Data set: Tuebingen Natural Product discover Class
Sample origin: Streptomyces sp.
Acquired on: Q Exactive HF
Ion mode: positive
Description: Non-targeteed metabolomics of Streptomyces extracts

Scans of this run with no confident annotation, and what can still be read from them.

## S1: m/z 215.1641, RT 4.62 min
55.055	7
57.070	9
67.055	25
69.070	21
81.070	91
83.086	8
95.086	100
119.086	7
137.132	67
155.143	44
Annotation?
Likely formula C12H22O3 ([M+H]+, ion C12H23O3+). Estimated probability 0.95.
Peak assignments: 55.055 C4H7+ | 57.070 C4H9+ | 67.055 C5H7+ | 69.070 C5H9+ | 81.070 C6H9+ | 83.086 C6H11+ | 95.086 C7H11+ | 119.086 C9H11+ (loss of C3H12O3) | 137.132 C10H17+ (loss of C2H6O3) | 155.143 C10H19O+ (loss of C2H4O2)

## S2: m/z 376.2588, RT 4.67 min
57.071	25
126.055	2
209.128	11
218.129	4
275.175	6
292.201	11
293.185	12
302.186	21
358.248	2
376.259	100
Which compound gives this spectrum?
Likely CC(C)(C)C(=O)Nc1cc(NC(=O)C(C)(C)C)cc(NC(=O)C(C)(C)C)c1 (C21H33N3O3, [M+H]+).

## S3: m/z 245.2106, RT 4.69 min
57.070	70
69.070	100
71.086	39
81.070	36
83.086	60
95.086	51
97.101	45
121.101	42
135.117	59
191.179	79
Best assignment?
Losses from the precursor: 3 H2O to 191.179. By mass alone: 97.101 C7H13+, 83.086 C6H11+, 71.086 C5H11+, 69.070 C5H9+.

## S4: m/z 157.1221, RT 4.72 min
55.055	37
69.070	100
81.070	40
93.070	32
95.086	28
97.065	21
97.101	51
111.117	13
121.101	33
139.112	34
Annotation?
Tentatively Delta-nonalactone, CCCCC1CCCC(=O)O1 or a related isomer (C9H16O2, [M+H]+). Likely class: Lactones. Estimated probability 0.50.
Chance of each structure for C9H16O2 [M+H]+: Delta-nonalactone, CCCCC1CCCC(=O)O1 14% | -Nonanolactone, CCCCCC1CCC(=O)O1 14% | 3-Methyl-4-octanolide, CCCCC1OC(=O)CC1C 5% | 4-Hydroxynonenal, CCCCCC(O)C=CC=O 3% | none of these 64%
Peak assignments: 55.055 C4H7+ | 69.070 C5H9+ (loss of C4H8O2) | 81.070 C6H9+ (loss of C3H8O2) | 93.070 C7H9+ (loss of C2H8O2) | 95.086 C7H11+ (loss of C2H6O2) | 97.065 C6H9O+ (loss of C3H8O) | 97.101 C7H13+ (loss of C2H4O2) | 111.117 C8H15+ (loss of CH2O2) | 121.101 C9H13+ (loss of 2 H2O) | 139.112 C9H15O+ (loss of H2O)

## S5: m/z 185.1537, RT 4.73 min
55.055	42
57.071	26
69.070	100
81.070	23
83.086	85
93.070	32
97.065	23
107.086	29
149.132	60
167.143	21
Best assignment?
Likely delta-Undecalactone, CCCCCCC1CCCC(=O)O1 or a close isomer (C11H20O2, [M+H]+). Estimated probability 0.80.
Chance of each structure: delta-Undecalactone, CCCCCCC1CCCC(=O)O1 as [M+H]+ 16% | 11-hydroxyundecanoic acid, O=C(O)CCCCCCCCCCO as [M+H-H2O]+ 6% | CCCCCCC1(C)CCC(=O)O1 as [M+H]+ 4% | none of these 74%
Peak assignments: 55.055 C4H7+ | 57.071 C4H9+ | 69.070 C5H9+ | 81.070 C6H9+ | 83.086 C6H11+ | 93.070 C7H9+ (loss of C4H12O2) | 97.065 C6H9O+ (loss of C5H12O) | 107.086 C8H11+ (loss of C3H10O2) | 149.132 C11H17+ (loss of 2 H2O) | 167.143 C11H19O+ (loss of H2O)

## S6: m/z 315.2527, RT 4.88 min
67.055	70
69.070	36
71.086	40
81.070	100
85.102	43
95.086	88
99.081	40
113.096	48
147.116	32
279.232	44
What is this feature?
Likely formula C18H34O4 ([M+H]+, ion C18H35O4+). Likely class: Fatty Acyls. Estimated probability 0.93.
Peak assignments: 67.055 C5H7+ | 69.070 C5H9+ | 71.086 C5H11+ | 81.070 C6H9+ | 85.102 C6H13+ | 95.086 C7H11+ | 99.081 C6H11O+ | 113.096 C7H13O+ | 147.116 C11H15+ | 279.232 C18H31O2+ (loss of 2 H2O)

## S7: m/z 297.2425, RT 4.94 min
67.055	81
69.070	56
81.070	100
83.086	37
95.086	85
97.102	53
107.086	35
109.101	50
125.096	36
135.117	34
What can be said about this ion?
Tentatively the lipid FA 18:1;O2 (C18H34O4, [M+H-H2O]+). Estimated probability 0.55.
Peak assignments: 67.055 C5H7+ | 69.070 C5H9+ | 81.070 C6H9+ | 83.086 C6H11+ | 95.086 C7H11+ | 97.102 C7H13+ | 107.086 C8H11+ | 109.101 C8H13+ | 125.096 C8H13O+ | 135.117 C10H15+

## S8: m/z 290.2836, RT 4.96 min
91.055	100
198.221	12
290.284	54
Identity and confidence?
Likely benzyl-dimethyl-undecylazanium, CCCCCCCCCCC[N+](C)(C)Cc1ccccc1 or a close isomer (C20H36N, [M]+). Likely class: Benzene and substituted derivatives. Estimated probability 0.75.
Chance of each structure for C20H36N [M]+: benzyl-dimethyl-undecylazanium, CCCCCCCCCCC[N+](C)(C)Cc1ccccc1 75% | none of these 25%
Peak assignments: 91.055 C7H7+ | 198.221 C13H28N+ (loss of C7H8) | 290.284 C20H36N+ (precursor)

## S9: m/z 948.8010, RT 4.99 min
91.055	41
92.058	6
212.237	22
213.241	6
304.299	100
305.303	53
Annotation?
Tentative composition C61H106NO6+.

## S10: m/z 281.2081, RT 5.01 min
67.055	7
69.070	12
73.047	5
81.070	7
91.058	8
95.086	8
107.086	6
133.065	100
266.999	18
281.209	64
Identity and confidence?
Tentative composition C15H30NaO3+. Another ion of the same compound would help confirm this.

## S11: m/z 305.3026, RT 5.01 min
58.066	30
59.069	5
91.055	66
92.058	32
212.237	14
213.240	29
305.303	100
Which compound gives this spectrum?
Likely Benzododecinium, CCCCCCCCCCCC[N+](C)(C)Cc1ccccc1 or a close isomer (C21H38N, [M]+). The selected precursor is its M+1 isotope peak. Estimated probability 0.82.

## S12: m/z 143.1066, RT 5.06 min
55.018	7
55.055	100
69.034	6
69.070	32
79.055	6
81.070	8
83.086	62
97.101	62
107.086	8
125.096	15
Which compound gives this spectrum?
Tentatively gamma-Octanolactone, CCCCC1CCC(=O)O1 or a related isomer (C8H14O2, [M+H]+). Estimated probability 0.66.
Chance of each structure for C8H14O2 [M+H]+: gamma-Octanolactone, CCCCC1CCC(=O)O1 24% | CCCC1CCCC(=O)O1 17% | none of these 59%
Peak assignments: 55.018 C3H3O+ (loss of C5H12O) | 55.055 C4H7+ (loss of C4H8O2) | 69.034 C4H5O+ (loss of C4H10O) | 69.070 C5H9+ (loss of C3H6O2) | 79.055 C6H7+ (loss of C2H8O2) | 81.070 C6H9+ (loss of C2H6O2) | 83.086 C6H11+ (loss of C2H4O2) | 97.101 C7H13+ (loss of CH2O2) | 107.086 C8H11+ (loss of 2 H2O) | 125.096 C8H13O+ (loss of H2O)

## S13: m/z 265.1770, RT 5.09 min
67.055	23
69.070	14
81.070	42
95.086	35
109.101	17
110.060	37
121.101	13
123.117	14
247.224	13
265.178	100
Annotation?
Tentative composition C14H26NaO3+. Estimated probability 0.59.
Peak assignments: 67.055 C5H7+ | 69.070 C5H9+ | 81.070 C6H9+ | 95.086 C7H11+ | 109.101 C8H13+ | 121.101 C9H13+ | 123.117 C9H15+ | 265.178 C14H26NaO3+ (precursor)

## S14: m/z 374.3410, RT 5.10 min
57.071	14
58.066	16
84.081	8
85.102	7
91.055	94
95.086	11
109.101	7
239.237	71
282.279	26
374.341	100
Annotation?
Likely formula C25H44NO ([M]+, ion C25H44NO+). This scan alone may not settle the call. Estimated probability 0.83.
Chance of each structure for C25H44NO [M]+: CCCCCCCCCCCC(=O)CCCC[N+](C)(C)Cc1ccccc1 (in silico) 14% | CCCCCCCCCCCCC(=O)CCC[N+](C)(C)Cc1ccccc1 (in silico) 6% | none of these 80%
Peak assignments: 57.071 C4H9+ | 58.066 C3H8N+ | 84.081 C5H10N+ | 85.102 C6H13+ | 91.055 C7H7+ | 95.086 C7H11+ | 109.101 C8H13+ | 239.237 C16H31O+ | 374.341 C25H44NO+ (precursor)

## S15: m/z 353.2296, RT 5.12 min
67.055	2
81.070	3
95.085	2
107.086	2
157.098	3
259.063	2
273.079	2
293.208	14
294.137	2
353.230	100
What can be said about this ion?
Likely formula C18H34O5 ([M+Na]+, ion C18H34NaO5+).

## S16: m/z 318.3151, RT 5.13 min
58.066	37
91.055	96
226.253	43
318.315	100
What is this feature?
Likely Benzalkonium, CCCCCCCCCCCCC[N+](C)(C)Cc1ccccc1 or a close isomer (C22H40N, [M]+). Likely class: Benzene and substituted derivatives. Estimated probability 0.79.
Chance of each structure for C22H40N [M]+: Benzalkonium, CCCCCCCCCCCCC[N+](C)(C)Cc1ccccc1 79% | none of these 21%
Peak assignments: 58.066 C3H8N+ | 91.055 C7H7+ | 226.253 C15H32N+ (loss of C7H8) | 318.315 C22H40N+ (precursor)

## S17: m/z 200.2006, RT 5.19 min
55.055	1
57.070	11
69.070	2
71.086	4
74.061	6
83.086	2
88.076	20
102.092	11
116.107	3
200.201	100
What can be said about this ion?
Likely Dodecanamide, CCCCCCCCCCCC(N)=O or a close isomer (C12H25NO, [M+H]+). Likely class: Fatty Acyls. Estimated probability 0.76.
Chance of each structure for C12H25NO [M+H]+: Dodecanamide, CCCCCCCCCCCC(N)=O 76% | none of these 24%
Peak assignments: 55.055 C4H7+ | 57.070 C4H9+ | 69.070 C5H9+ | 71.086 C5H11+ | 74.061 C3H8NO+ | 83.086 C6H11+ | 88.076 C4H10NO+ | 102.092 C5H12NO+ (loss of C7H14) | 116.107 C6H14NO+ (loss of C6H12) | 200.201 C12H26NO+ (precursor)

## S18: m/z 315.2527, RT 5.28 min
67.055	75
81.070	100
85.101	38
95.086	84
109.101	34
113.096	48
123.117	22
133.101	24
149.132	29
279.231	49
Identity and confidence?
Likely formula C18H34O4 ([M+H]+, ion C18H35O4+). Likely class: Fatty Acyls. Estimated probability 0.93.
Peak assignments: 67.055 C5H7+ | 81.070 C6H9+ | 85.101 C6H13+ | 95.086 C7H11+ | 109.101 C8H13+ | 113.096 C7H13O+ | 123.117 C9H15+ | 133.101 C10H13+ | 149.132 C11H17+ | 279.231 C18H31O2+ (loss of 2 H2O)

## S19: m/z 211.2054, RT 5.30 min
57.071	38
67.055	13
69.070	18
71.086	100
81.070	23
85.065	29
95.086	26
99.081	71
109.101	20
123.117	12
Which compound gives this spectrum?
By mass alone: 123.117 C9H15+, 109.101 C8H13+, 99.081 C6H11O+, 95.086 C7H11+, 85.065 C5H9O+, 81.070 C6H9+, 71.086 C5H11+, 69.070 C5H9+, 67.055 C5H7+.

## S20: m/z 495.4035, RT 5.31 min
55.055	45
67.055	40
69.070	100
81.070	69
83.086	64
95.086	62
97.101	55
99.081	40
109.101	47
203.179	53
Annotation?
Tentative composition C30H55O5+. Estimated probability 0.65.
Peak assignments: 55.055 C4H7+ | 67.055 C5H7+ | 69.070 C5H9+ | 81.070 C6H9+ | 83.086 C6H11+ | 95.086 C7H11+ | 97.101 C7H13+ | 99.081 C6H11O+ | 109.101 C8H13+ | 203.179 C15H23+

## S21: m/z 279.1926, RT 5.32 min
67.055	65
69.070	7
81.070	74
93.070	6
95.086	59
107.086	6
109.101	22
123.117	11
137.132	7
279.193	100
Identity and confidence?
Tentative composition C15H28NaO3+. Estimated probability 0.55.
Peak assignments: 67.055 C5H7+ | 69.070 C5H9+ | 81.070 C6H9+ | 93.070 C7H9+ | 95.086 C7H11+ | 107.086 C8H11+ | 109.101 C8H13+ | 123.117 C9H15+ | 137.132 C10H17+ | 279.193 C15H28NaO3+ (precursor)

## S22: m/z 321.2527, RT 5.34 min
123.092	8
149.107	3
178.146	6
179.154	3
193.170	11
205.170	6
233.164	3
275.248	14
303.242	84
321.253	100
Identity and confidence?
Tentative composition C19H33N2O2+.

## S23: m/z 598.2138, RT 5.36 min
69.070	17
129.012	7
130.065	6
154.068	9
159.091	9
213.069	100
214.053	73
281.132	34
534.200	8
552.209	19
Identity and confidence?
Tentative composition C29H36N5O5S2+. Estimated probability 0.53.
Peak assignments: 69.070 C5H9+ | 129.012 C4H5N2OS+ | 130.065 C9H8N+ | 154.068 C8H12NS+ | 159.091 C10H11N2+ | 213.069 C9H13N2O2S+ | 281.132 C14H21N2O2S+ | 534.200 C28H32N5O2S2+ (loss of CH2O2 + H2O)

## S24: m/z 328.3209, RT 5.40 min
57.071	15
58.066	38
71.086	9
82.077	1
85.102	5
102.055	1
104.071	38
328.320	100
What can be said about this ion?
Likely carboxymethyl-hexadecyl-dimethylazanium, CCCCCCCCCCCCCCCC[N+](C)(C)CC(=O)[O-] or a close isomer (C20H41NO2, [M+H]+). Likely class: Carboxylic acids and derivatives. Estimated probability 0.81.
Chance of each structure for C20H41NO2 [M+H]+: carboxymethyl-hexadecyl-dimethylazanium, CCCCCCCCCCCCCCCC[N+](C)(C)CC(=O)[O-] 81% | none of these 19%
Peak assignments: 57.071 C4H9+ | 58.066 C3H8N+ | 71.086 C5H11+ | 85.102 C6H13+ | 104.071 C4H10NO2+ | 328.320 C20H42NO2+ (precursor)

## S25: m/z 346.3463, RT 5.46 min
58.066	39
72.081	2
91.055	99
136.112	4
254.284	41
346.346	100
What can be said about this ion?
Likely benzyl-dimethyl-pentadecylazanium, CCCCCCCCCCCCCCC[N+](C)(C)Cc1ccccc1 or a close isomer (C24H44N, [M]+). Likely class: Benzene and substituted derivatives. Estimated probability 0.75.
Chance of each structure for C24H44N [M]+: benzyl-dimethyl-pentadecylazanium, CCCCCCCCCCCCCCC[N+](C)(C)Cc1ccccc1 75% | none of these 25%
Peak assignments: 58.066 C3H8N+ | 91.055 C7H7+ | 254.284 C17H36N+ (loss of C7H8) | 346.346 C24H44N+ (precursor)

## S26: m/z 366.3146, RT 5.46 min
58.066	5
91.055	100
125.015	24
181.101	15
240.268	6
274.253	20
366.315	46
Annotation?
Tentative composition C26H40N+. Likely class: Benzene and substituted derivatives. Estimated probability 0.73.
Chance of each structure for C26H39N [M+H]+: N,N-dibenzyldodecan-1-amine, CCCCCCCCCCCCN(Cc1ccccc1)Cc1ccccc1 30% | none of these 70%
Peak assignments: 58.066 C3H8N+ | 91.055 C7H7+ | 181.101 C14H13+ | 240.268 C16H34N+ | 274.253 C19H32N+ (loss of C7H8) | 366.315 C26H40N+ (precursor)

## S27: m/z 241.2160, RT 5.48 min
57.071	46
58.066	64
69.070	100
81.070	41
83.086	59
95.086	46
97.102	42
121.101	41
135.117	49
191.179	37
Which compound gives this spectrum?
Likely formula C15H28O2 ([M+H]+, ion C15H29O2+). Likely class: Fatty Acyls. Estimated probability 0.76.
Peak assignments: 57.071 C4H9+ | 69.070 C5H9+ | 81.070 C6H9+ | 83.086 C6H11+ | 95.086 C7H11+ | 97.102 C7H13+ | 121.101 C9H13+ | 191.179 C14H23+ (loss of CH6O2)

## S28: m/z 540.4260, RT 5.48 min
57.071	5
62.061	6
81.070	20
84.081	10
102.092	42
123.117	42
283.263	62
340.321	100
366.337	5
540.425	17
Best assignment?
Likely formula C31H57NO6 ([M+H]+, ion C31H58NO6+). Likely class: Fatty Acyls. Estimated probability 0.96.
Chance of each structure for C31H57NO6 [M+H]+: CCCCCCCCCCCCCCCC(=O)OCCN1C(C)(C)CC(OC(=O)CCC(=O)O)CC1(C)C (in silico) 23% | none of these 77%
Peak assignments: 57.071 C4H9+ | 62.061 C2H8NO+ | 81.070 C6H9+ | 84.081 C5H10N+ | 102.092 C5H12NO+ | 123.117 C9H15+ | 283.263 C18H35O2+ | 366.337 C23H44NO2+ | 540.425 C31H58NO6+ (precursor)

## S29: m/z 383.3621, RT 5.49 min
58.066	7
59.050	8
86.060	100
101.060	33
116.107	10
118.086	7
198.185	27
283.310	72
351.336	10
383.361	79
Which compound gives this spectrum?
Losses from the precursor: CH4O to 351.336. By mass alone: 118.086 C5H12NO2+, 116.107 C6H14NO+, 101.060 C5H9O2+, 86.060 C4H8NO+, 59.050 C3H7O+.

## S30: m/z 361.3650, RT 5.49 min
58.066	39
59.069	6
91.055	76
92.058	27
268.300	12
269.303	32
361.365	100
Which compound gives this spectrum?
[M]+ of C25H46N: Cetalkonium, CCCCCCCCCCCCCCCC[N+](C)(C)Cc1ccccc1, or an isomer much like it. Likely class: Benzene and substituted derivatives. The selected precursor is its M+1 isotope peak. Estimated probability 0.90.

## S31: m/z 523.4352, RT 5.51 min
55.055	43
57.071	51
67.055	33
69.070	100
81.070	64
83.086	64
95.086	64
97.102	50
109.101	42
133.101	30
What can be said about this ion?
Candidate ion formulas, none certain: C32H59O5+ 0.82. Assuming C32H59O5+: fragment formulas: 133.101 C10H13+, 109.101 C8H13+, 97.102 C7H13+, 95.086 C7H11+, 83.086 C6H11+, 81.070 C6H9+, 69.070 C5H9+, 67.055 C5H7+, 57.071 C4H9+, 55.055 C4H7+. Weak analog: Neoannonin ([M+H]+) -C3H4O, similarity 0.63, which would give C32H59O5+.

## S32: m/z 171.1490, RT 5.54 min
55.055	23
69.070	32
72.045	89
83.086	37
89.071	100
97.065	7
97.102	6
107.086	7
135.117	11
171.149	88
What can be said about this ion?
Tentatively 3-Cyclohexyl-1,1-dimethylurea, CN(C)C(=O)NC1CCCCC1 or a related isomer (C9H18N2O, [M+H]+). Estimated probability 0.56.
Chance of each structure for C9H18N2O [M+H]+: 3-Cyclohexyl-1,1-dimethylurea, CN(C)C(=O)NC1CCCCC1 30% | none of these 70%
Peak assignments: 55.055 C4H7+ | 69.070 C5H9+ | 72.045 C3H6NO+ (loss of C6H13N) | 83.086 C6H11+ (loss of C3H8N2O) | 89.071 C3H9N2O+ (loss of C6H10) | 97.065 C6H9O+ (loss of C3H10N2) | 97.102 C7H13+ (loss of C2H6N2O) | 107.086 C8H11+ (loss of CH8N2O) | 171.149 C9H19N2O+ (precursor)

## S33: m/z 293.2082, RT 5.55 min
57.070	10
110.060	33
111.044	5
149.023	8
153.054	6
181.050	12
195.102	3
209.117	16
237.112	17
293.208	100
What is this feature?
Ion formula C16H30NaO3+; adduct and structure open. Another ion of the same compound would help confirm this.

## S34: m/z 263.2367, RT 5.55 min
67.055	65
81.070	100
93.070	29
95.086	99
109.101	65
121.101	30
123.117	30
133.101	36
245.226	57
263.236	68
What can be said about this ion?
Ion formula C18H31O+; adduct and structure open. Likely class: Fatty Acyls. Estimated probability 1.00.
Peak assignments: 67.055 C5H7+ | 81.070 C6H9+ | 93.070 C7H9+ | 95.086 C7H11+ | 109.101 C8H13+ | 121.101 C9H13+ | 123.117 C9H15+ | 133.101 C10H13+ | 245.226 C18H29+ (loss of H2O) | 263.236 C18H31O+ (precursor)
